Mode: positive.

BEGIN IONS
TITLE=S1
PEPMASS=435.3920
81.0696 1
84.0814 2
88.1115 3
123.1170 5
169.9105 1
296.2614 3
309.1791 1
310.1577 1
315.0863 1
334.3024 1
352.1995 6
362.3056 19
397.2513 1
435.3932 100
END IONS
By mass alone: 123.1170 C9H15+, 88.1115 C5H14N+, 84.0814 C5H10N+, 81.0696 C6H9+. No confident formula. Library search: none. Eluted at 2.7 min.

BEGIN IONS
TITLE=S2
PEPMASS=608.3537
104.1122 2
184.0739 37 C5H15NO4P+
201.0739 2
309.2769 5
341.3014 6
449.3561 4
467.3363 100 C27H47O6+
492.2950 2
526.2454 2
548.1790 2
548.2712 4
548.3340 4
591.3579 4
606.5314 3
END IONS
Ion formula probably C29H55NO10P+. Confidence 0.53. Eluted at 2.7 min.

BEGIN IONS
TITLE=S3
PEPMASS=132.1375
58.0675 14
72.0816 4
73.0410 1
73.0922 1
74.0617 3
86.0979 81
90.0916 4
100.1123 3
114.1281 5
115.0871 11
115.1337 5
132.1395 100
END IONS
Composition C7H18NO+; not identified further. A better scan would help confirm this. Eluted at 2.7 min.

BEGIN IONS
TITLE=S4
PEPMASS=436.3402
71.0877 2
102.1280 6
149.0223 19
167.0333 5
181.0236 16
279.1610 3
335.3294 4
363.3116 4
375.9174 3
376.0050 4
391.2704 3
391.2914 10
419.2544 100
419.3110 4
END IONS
Ion formula probably C26H46NO4+. Eluted at 2.8 min.

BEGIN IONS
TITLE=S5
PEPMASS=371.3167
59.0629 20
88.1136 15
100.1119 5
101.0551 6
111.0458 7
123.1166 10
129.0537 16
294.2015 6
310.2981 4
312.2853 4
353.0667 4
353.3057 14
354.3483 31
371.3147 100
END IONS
By mass alone: 123.1166 C9H15+, 100.1119 C6H14N+. No confident formula. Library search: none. Eluted at 2.8 min.

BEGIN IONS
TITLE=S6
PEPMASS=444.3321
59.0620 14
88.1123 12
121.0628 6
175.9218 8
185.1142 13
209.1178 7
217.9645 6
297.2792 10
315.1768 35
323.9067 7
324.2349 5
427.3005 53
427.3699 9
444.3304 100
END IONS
By mass alone: 88.1123 C5H14N+. No confident formula. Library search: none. Eluted at 2.8 min.

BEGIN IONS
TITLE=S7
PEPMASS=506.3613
88.1130 39 C5H14N+
100.1104 3
102.1278 2 C6H16N+
116.1041 3
116.1467 2
184.0744 9 C5H15NO4P+
200.9267 2
384.0122 3
419.2101 3
423.2148 2
445.2152 2
471.2096 4
488.3430 4
506.3585 100 precursor
END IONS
Ion formula probably C26H53NO6P+. A better scan would help confirm this. Confidence 0.73. Eluted at 2.8 min.

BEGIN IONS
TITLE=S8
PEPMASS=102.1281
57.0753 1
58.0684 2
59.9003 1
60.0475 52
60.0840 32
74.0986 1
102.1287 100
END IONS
Ion formula probably C6H16N+. Eluted at 2.8 min.

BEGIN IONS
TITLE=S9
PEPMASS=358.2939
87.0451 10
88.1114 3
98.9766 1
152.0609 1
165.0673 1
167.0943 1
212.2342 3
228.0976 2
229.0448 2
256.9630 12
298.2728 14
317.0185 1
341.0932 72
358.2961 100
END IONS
Neutral losses: C2H4O2 to 298.2728. By mass alone: 87.0451 C4H7O2+. No confident formula. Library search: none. Eluted at 2.8 min.

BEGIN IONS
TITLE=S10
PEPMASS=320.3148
57.0733 4
71.0872 5
88.1131 5
89.0607 7
98.9752 5
102.1283 10
107.0699 13 C4H11O3+
158.9972 4
165.1074 4
200.0546 16
214.9489 4
243.1226 4
303.2903 100 C18H39O3+
320.3135 26 precursor
END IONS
Ion formula probably C18H42NO3+. Confidence 0.61. Eluted at 2.9 min.
Ranked candidates for C18H38O3 [M+NH4]+: 2-(2-tetradecoxyethoxy)ethanol, CCCCCCCCCCCCCCOCCOCCO (0.19); something else (0.81)

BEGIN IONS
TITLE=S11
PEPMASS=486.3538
88.1128 38 C5H14N+
100.1131 6 C6H14N+
100.1250 2
101.1128 4
102.1255 2
238.1569 2 C15H21NNa+
303.9982 4
329.1564 4
382.2613 2
399.2540 4
426.0608 6
426.2823 7
469.3632 5
486.3539 100 precursor
END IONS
Ion formula probably C28H49NNaO4+. Another ion of the same compound would help confirm this. Confidence 0.66. Eluted at 2.9 min.

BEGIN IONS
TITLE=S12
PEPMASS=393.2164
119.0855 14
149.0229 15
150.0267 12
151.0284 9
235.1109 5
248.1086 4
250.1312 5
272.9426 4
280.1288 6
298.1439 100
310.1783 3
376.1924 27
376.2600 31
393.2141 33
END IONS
Neutral losses: NH3 to 376.1924. By mass alone: 119.0855 C9H11+. No confident formula. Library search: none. Eluted at 2.9 min.

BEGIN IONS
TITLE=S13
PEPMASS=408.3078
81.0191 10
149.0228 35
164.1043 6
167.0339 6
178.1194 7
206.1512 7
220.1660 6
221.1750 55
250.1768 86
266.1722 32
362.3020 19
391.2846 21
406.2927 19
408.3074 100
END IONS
Neutral losses: CH2O2 to 362.3020. Ranked ion formulas (unconfirmed): C22H43NNaO4+, score 0.14. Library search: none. Eluted at 3.0 min.

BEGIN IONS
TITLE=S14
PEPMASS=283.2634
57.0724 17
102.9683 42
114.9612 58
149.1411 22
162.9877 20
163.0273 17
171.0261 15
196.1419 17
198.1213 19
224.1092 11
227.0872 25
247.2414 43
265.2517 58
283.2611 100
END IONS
No confident formula. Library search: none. Eluted at 3.0 min.

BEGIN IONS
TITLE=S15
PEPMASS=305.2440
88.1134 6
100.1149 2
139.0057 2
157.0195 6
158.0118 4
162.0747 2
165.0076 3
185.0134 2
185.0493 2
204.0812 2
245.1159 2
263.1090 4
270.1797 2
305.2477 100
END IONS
Composition C18H34NaO2+; not identified further. Another ion of the same compound would help confirm this. Eluted at 3.1 min.

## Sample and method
Species: Mus musculus
Material: retina
Genotype: db/m
Health: control
Enos background: +/+
Project: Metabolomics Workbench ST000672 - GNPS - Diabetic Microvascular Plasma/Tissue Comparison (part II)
